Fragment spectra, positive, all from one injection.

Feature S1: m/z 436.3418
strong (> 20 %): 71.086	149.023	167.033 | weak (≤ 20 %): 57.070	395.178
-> Ion C26H46NO4+, likely [M+NH4]+ of C26H42O4; structure open. Likely class: Benzene and substituted derivatives. Elutes at 131 s.
Chance of each structure for C26H42O4 [M+NH4]+: Dinonyl phthalate, CCCCCCCCCOC(=O)c1ccccc1C(=O)OCCCCCCCCC (11%) | Octyl decyl phthalate, CCCCCCCCCCOC(=O)c1ccccc1C(=O)OCCCCCCCC (5%) | 1-O-heptyl 2-O-undecyl benzene-1,2-dicarboxylate, CCCCCCCCCCCOC(=O)c1ccccc1C(=O)OCCCCCCC (4%) | bis(2-ethylheptyl) benzene-1,2-dicarboxylate, CCCCCC(CC)COC(=O)c1ccccc1C(=O)OCC(CC)CCCCC (3%) | none of these (77%)
Fragment ions: 57.070: C4H9+ | 71.086: C5H11+ | 149.023: C8H5O3+ | 167.033: C8H7O4+

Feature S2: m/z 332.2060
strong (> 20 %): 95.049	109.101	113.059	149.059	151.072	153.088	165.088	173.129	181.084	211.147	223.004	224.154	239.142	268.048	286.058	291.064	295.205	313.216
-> Ion formula probably C16H30NO6+. This scan alone may not settle the call. Some main peaks are unassigned, so the spectrum may be mixed. Elutes at 131 s.

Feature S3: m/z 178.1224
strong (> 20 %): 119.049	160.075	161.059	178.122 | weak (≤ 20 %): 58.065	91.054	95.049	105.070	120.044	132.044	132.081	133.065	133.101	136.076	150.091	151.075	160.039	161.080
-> Ion formula C11H16NO+; adduct and structure open. Elutes at 130 s.

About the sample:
Species: Alternaria
Acquired on: Q Exactive
Preparation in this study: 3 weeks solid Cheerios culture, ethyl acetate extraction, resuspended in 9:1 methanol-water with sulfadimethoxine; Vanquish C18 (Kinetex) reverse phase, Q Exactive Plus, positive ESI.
Extract: ethyl acetate
Method: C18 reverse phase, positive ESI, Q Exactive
Material: fungal culture extract
Time: 3 weeks
Dataset: Chemical and Genetic Fungal Diversity
Tags: LCMS, ALTERNARIA
Repository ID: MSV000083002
